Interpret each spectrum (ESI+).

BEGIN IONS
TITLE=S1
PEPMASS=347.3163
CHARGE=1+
89.0600 100
151.0968 36 C6H15O4+ (C14H28 lost)
85.1015 17 C6H13+
133.0862 16
107.0705 7 C4H11O3+
97.1014 4 C7H13+
83.0859 4
130.0865 3
111.1171 3
END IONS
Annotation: [M+H]+ of C20H42O4; probably 2-[2-(2-tetradecoxyethoxy)ethoxy]ethanol, CCCCCCCCCCCCCCOCCOCCOCCO or a near isomer. Estimated probability 0.72. RT 11.4 min.
Candidates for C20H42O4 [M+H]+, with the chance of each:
72% 2-[2-(2-tetradecoxyethoxy)ethoxy]ethanol, CCCCCCCCCCCCCCOCCOCCOCCO
28% other

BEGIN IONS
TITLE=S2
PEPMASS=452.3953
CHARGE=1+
89.0600 100
133.0862 58
239.1495 32 C10H23O6+
435.3693 21 C24H51O6+ (NH3 lost)
85.1015 17 C6H13+
177.1126 11
151.0968 4 C6H15O4+
97.1014 4
83.0859 4
285.2792 3
195.1230 3
111.1172 3
107.0706 2
87.0443 2
130.0865 2
81.0702 2
95.0858 2
END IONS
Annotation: [M+NH4]+ of C24H50O6; a weak lead is CCCCCCCCCCCCCCOCCOCCOCCOCCOCCO or something close to it. Class: Organooxygen compounds. Estimated probability 0.52. RT 11.4 min.
Candidates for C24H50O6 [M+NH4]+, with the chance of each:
42% CCCCCCCCCCCCCCOCCOCCOCCOCCOCCO
58% other

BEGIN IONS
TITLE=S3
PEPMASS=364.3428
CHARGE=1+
89.0599 100
151.0968 80 C6H15O4+
133.0862 26
85.1014 15 C6H13+
347.3163 14 C20H43O4+ (NH3 lost)
107.0704 6 C4H11O3+
97.1014 2
130.0865 2
END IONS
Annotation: [M+NH4]+ of C20H42O4; a weak lead is 2-[2-(2-tetradecoxyethoxy)ethoxy]ethanol, CCCCCCCCCCCCCCOCCOCCOCCO or something close to it. Class: Organooxygen compounds. Estimated probability 0.53. RT 11.4 min.
Candidates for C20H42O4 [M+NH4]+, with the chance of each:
45% 2-[2-(2-tetradecoxyethoxy)ethoxy]ethanol, CCCCCCCCCCCCCCOCCOCCOCCO
55% other

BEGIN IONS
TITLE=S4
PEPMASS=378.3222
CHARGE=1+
117.0548 100 C5H9O3+
89.0599 46
151.0968 40 C6H15O4+
179.0917 32 C7H15O5+ (C13H29N lost)
85.1014 24 C6H13+
133.0862 12
361.3324 9
107.0705 8 C4H11O3+
87.0443 7 C4H7O2+
119.0706 6 C5H11O3+
103.0392 4
337.2566 3
99.1171 3
147.0654 3
END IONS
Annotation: [M+NH4]+ of C20H40O5; a weak lead is methyl 2-[2-(2-tridecoxyethoxy)ethoxy]acetate, CCCCCCCCCCCCCOCCOCCOCC(=O)OC or something close to it. Estimated probability 0.51. RT 11.4 min.
Candidates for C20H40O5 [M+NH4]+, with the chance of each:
51% methyl 2-[2-(2-tridecoxyethoxy)ethoxy]acetate, CCCCCCCCCCCCCOCCOCCOCC(=O)OC
49% other

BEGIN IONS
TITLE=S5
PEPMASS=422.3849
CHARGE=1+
89.0599 100
195.1231 65 C8H19O5+
133.0862 50
85.1014 30 C6H13+
405.3583 28 C23H49O5+ (NH3 lost)
177.1125 11
107.0705 9 C4H11O3+
151.0968 8 C6H15O4+
99.1170 4
97.1014 3
130.0865 3
211.2422 3
83.0858 2
END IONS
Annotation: [M+NH4]+ of C23H48O5; a weak lead is 2-[2-[2-(2-pentadecoxyethoxy)ethoxy]ethoxy]ethanol, CCCCCCCCCCCCCCCOCCOCCOCCOCCO or something close to it. Class: Organooxygen compounds. Estimated probability 0.52. RT 11.5 min.
Candidates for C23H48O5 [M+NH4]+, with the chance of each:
52% 2-[2-[2-(2-pentadecoxyethoxy)ethoxy]ethoxy]ethanol, CCCCCCCCCCCCCCCOCCOCCOCCOCCO
48% other

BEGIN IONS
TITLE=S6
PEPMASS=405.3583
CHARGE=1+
89.0600 100
133.0862 42
195.1232 34 C8H19O5+
85.1015 30 C6H13+
95.0858 10 C7H11+
81.0703 10 C6H9+
109.1014 9 C8H13+
151.0969 8 C6H15O4+
177.1126 8
107.0705 8 C4H11O3+
121.1012 6 C9H13+
97.1015 6 C7H13+
107.0858 6 C8H11+
83.0859 6 C6H11+
135.1171 6 C10H15+
123.1170 5 C9H15+
93.0701 5 C7H9+
147.1176 5 C11H15+
149.1330 4 C11H17+
405.3617 4 C23H49O5+ precursor
119.0858 4
105.0701 3
111.1172 3
159.1166 3
373.2746 3
387.2872 3
175.1479 3
137.1329 3
79.0546 3
355.2642 3
99.1170 3
289.2177 3
161.1329 3
130.0866 3
163.1487 3
125.0963 3
END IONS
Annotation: [M+H]+ of C23H48O5; a weak lead is 2-[2-[2-(2-pentadecoxyethoxy)ethoxy]ethoxy]ethanol, CCCCCCCCCCCCCCCOCCOCCOCCOCCO or something close to it. Estimated probability 0.66. RT 11.5 min.
Candidates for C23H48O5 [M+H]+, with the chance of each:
66% 2-[2-[2-(2-pentadecoxyethoxy)ethoxy]ethoxy]ethanol, CCCCCCCCCCCCCCCOCCOCCOCCOCCO
34% other

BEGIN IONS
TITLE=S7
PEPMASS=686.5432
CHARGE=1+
89.0599 100 C4H9O2+
133.0861 64
177.1125 20 C8H17O4+
85.1014 14 C6H13+
87.0443 10 C4H7O2+
459.2807 6 C20H43O11+
211.2426 4 C15H31+
131.0706 4
117.0913 4
107.0859 4
95.0859 3
125.0964 3
81.0700 3
221.1374 3
121.1015 3
83.0858 3
130.0864 2
93.0700 2
119.0859 2
107.0704 2
99.1170 2
97.1015 2
283.1750 2
END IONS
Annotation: [M+NH4]+ of C35H72O11; a weak lead is CCCCCCCCCCCCCCCOCCOCCOCCOCCOCCOCCOCCOCCOCCOCCO or something close to it. Class: Organooxygen compounds. Estimated probability 0.61. RT 11.5 min.
Candidates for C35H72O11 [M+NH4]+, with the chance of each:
61% CCCCCCCCCCCCCCCOCCOCCOCCOCCOCCOCCOCCOCCOCCOCCO
39% other

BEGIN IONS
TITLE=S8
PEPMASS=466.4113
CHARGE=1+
89.0599 100
85.1014 70 C6H13+
133.0862 68
239.1494 42 C10H23O6+
449.3844 29 C25H53O6+ (NH3 lost)
117.0912 23 C6H13O2+
177.1125 13
141.1640 9 C10H21+
99.1170 8 C7H15+
97.1014 7 C7H13+
83.0858 7 C6H11+
151.0969 6 C6H15O4+
195.1231 5 C8H19O5+
257.2480 4
175.1332 4 C9H19O3+
111.1170 4
199.2059 4
211.2426 4
101.0964 3
107.0705 3
299.2957 3
109.1013 3
130.0864 3
95.0858 3
81.0701 2
87.0443 2
END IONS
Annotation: [M+NH4]+ of C25H52O6; a weak lead is CCCCCCCCCCCCCCCOCCOCCOCCOCCOCCO or something close to it. Class: Organooxygen compounds. Estimated probability 0.52. RT 11.5 min.
Candidates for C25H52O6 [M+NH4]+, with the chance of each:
52% CCCCCCCCCCCCCCCOCCOCCOCCOCCOCCO
48% other

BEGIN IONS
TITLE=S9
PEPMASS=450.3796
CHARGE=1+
283.2638 100
159.1021 33 C8H15O3+
89.0599 31
85.1014 30 C6H13+
103.0392 25 C4H7O3+
117.0548 19 C5H9O3+
87.0443 19 C4H7O2+
123.1170 14 C9H15+
95.0857 13 C7H11+
133.0862 12
109.1014 12 C8H13+
103.0756 12 C5H11O2+
81.0702 11 C6H9+
163.0971 11 C7H15O4+
147.1017 10 C7H15O3+
418.2820 9
97.1015 9 C7H13+
83.0858 9 C6H11+
227.2014 8 C14H27O2+
107.0857 8 C8H11+
223.1181 7 C9H19O6+
145.1226 7 C8H17O2+
115.0757 7 C6H11O2+
269.2485 7
121.1015 7 C9H13+
135.1171 7 C10H15+
111.1167 6 C8H15+
133.1017 6
99.1170 6 C7H15+
93.0699 6 C7H9+
149.1329 5 C11H17+
119.0858 5 C9H11+
159.1166 5 C12H15+
117.0912 5 C6H13O2+
383.2956 5
141.1274 5 C9H17O+
END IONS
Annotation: Likely formula C24H48O6 ([M+NH4]+, ion C24H52NO6+). Estimated probability 0.83. RT 11.5 min.

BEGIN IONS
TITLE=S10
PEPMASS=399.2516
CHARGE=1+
199.0733 100 C6H16O5P+
101.0963 40 C6H13O+ (piece *CCOCCCC)
299.1624 38 C12H28O6P+ (piece *OP(=O)(OCCOCCCC)OCCOCCCC)
83.0858 30 C6H11+
143.0106 19 C2H8O5P+
98.9844 17 H4O4P+
95.0858 16 C7H11+
109.1014 13 C8H13+
81.0702 13 C6H9+
367.2666 11
123.1171 9 C9H15+
135.1171 8 C10H15+
115.0581 7
381.3174 7
101.0425 7
121.1015 7 C9H13+
93.0701 6 C7H9+
124.9999 6 C2H6O4P+
149.1324 6 C11H17+
107.0857 6 C8H11+
381.2734 6
147.1168 5 C11H15+
145.1013 5 C11H13+
97.1014 5 C7H13+
173.1326 5 C13H17+
105.0703 5 C8H9+
133.1013 5
171.1183 4
119.0859 4 C9H11+
161.1328 4 C12H17+
117.0548 4 C5H9O3+
169.1042 4
157.1034 4
161.0966 4 C11H13O+
137.1328 4 C10H17+
175.1488 4 C13H19+
END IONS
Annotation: [M+H]+ of C18H39O7P, probably Tri(butoxyethyl)phosphate, CCCCOCCOP(=O)(OCCOCCCC)OCCOCCCC. Class: Organic phosphoric acids and derivatives. Estimated probability 0.84. RT 11.5 min.
Candidates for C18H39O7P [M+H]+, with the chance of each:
84% Tri(butoxyethyl)phosphate, CCCCOCCOP(=O)(OCCOCCCC)OCCOCCCC
16% other

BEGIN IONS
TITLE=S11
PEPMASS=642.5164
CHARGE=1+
89.0599 100 C4H9O2+
133.0862 65
177.1126 21 C8H17O4+
85.1015 14 C6H13+
415.2544 10 C18H39O10+
87.0443 8 C4H7O2+
211.2422 4 C15H31+
117.0913 4 C6H13O2+
221.1382 4
625.4921 4
125.0962 3
131.0706 3
107.0707 3
130.0864 3
107.0856 3
283.1766 2
371.2267 2
95.0857 2
END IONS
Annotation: [M+NH4]+ of C33H68O10; a weak lead is CCCCCCCCCCCCCCCOCCOCCOCCOCCOCCOCCOCCOCCOCCO or something close to it. Class: Organooxygen compounds. Estimated probability 0.50. RT 11.5 min.
Candidates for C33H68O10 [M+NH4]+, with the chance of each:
50% CCCCCCCCCCCCCCCOCCOCCOCCOCCOCCOCCOCCOCCOCCO
50% other

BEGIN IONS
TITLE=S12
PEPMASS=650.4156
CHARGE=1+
89.0599 100 C4H9O2+
133.0862 70
371.2283 31 C16H35O9+
553.4312 25 C29H61O9+ (H3NO3S lost)
177.1126 23 C8H17O4+
570.4593 17
85.1014 11 C6H13+
95.0859 7 C7H11+
87.0443 6 C4H7O2+
283.1749 6 C12H27O7+
81.0702 5 C6H9+
107.0856 5 C8H11+
109.1013 5 C8H13+
121.1017 5 C9H13+
93.0700 5 C7H9+
119.0859 4 C9H11+
221.1386 4 C10H21O5+
131.0704 4 C6H11O3+
327.2023 4
145.1016 4
123.1172 3
135.1170 3
183.2116 3
159.1172 3
117.0914 3
85.0651 3
151.1120 3
123.0806 3
97.1015 3
125.0965 3
147.1171 3
83.0858 3
131.0856 2
149.0972 2
173.1322 2
99.1170 2
END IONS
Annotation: [M+NH4]+ of C29H60O12S; a weak lead is CCCCCCCCCCCCCOCCOCCOCCOCCOCCOCCOCCOCCOS(=O)(=O)O or something close to it. Class: Organic sulfuric acids and derivatives. Estimated probability 0.51. RT 11.5 min.
Candidates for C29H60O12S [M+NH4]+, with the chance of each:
40% CCCCCCCCCCCCCOCCOCCOCCOCCOCCOCCOCCOCCOS(=O)(=O)O
60% other

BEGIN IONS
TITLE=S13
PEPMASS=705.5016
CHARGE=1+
327.0787 100 C18H16O4P+
705.5019 97 C45H70O4P+ precursor
579.3605 54 C36H52O4P+ (C9H18 lost)
453.2198 51 C27H34O4P+
85.1015 23 C6H13+
95.0857 4 C7H11+
81.0703 4 C6H9+
100.1125 4
121.1014 4
93.0701 4
107.0858 3
109.1015 3
144.1022 3
91.0543 3
184.0741 3
133.1012 3
475.3882 2
119.0857 2
135.1174 2
123.1175 2
147.1163 2
END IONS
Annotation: Tentative composition C45H70O4P+. Estimated probability 0.67. RT 11.5 min.
Candidates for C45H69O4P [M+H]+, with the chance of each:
9% tris(2-nonylphenyl) phosphate, CCCCCCCCCc1ccccc1OP(=O)(Oc1ccccc1CCCCCCCCC)Oc1ccccc1CCCCCCCCC
7% tris[2-(7-methyloctyl)phenyl] phosphate, CC(C)CCCCCCc1ccccc1OP(=O)(Oc1ccccc1CCCCCCC(C)C)Oc1ccccc1CCCCCCC(C)C
7% tris(4-nonylphenyl) phosphate, CCCCCCCCCc1ccc(OP(=O)(Oc2ccc(CCCCCCCCC)cc2)Oc2ccc(CCCCCCCCC)cc2)cc1
4% CCCCCCC(C)(C)c1ccc(OP(=O)(Oc2ccc(C(C)(C)CCCCCC)cc2)Oc2ccc(C(C)(C)CCCCCC)cc2)cc1 (in silico)
73% other

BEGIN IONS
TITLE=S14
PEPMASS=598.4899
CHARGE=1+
89.0599 100
133.0862 70
177.1125 23
371.2283 18 C16H35O9+
85.1014 13 C6H13+
87.0443 5 C4H7O2+
581.4638 5 C31H65O9+ (NH3 lost)
211.2423 5 C15H31+
283.1756 4 C12H27O7+
327.2019 3
117.0912 3
221.1388 3
130.0865 3
107.0706 2
131.0704 2
239.1494 2
END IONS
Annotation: [M+NH4]+ of C31H64O9; a weak lead is CCCCCCCCCCCCCCCOCCOCCOCCOCCOCCOCCOCCOCCO or something close to it. Class: Organooxygen compounds. Estimated probability 0.68. RT 11.5 min.
Candidates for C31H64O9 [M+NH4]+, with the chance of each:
68% CCCCCCCCCCCCCCCOCCOCCOCCOCCOCCOCCOCCOCCO
32% other

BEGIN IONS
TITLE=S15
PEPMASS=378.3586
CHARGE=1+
151.0968 100 C6H15O4+
89.0599 98
85.1014 19 C6H13+
133.0862 16
107.0705 7 C4H11O3+
361.3325 4
130.0866 3
END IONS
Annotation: [M+NH4]+ of C21H44O4; a weak lead is 2-[2-(2-pentadecoxyethoxy)ethoxy]ethanol, CCCCCCCCCCCCCCCOCCOCCOCCO or something close to it. Class: Organooxygen compounds. Estimated probability 0.66. RT 11.5 min.
Candidates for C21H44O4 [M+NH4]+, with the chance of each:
66% 2-[2-(2-pentadecoxyethoxy)ethoxy]ethanol, CCCCCCCCCCCCCCCOCCOCCOCCO
34% other

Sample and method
Source given for the study: environmental samples
MS platform: Q Exactive
Sample: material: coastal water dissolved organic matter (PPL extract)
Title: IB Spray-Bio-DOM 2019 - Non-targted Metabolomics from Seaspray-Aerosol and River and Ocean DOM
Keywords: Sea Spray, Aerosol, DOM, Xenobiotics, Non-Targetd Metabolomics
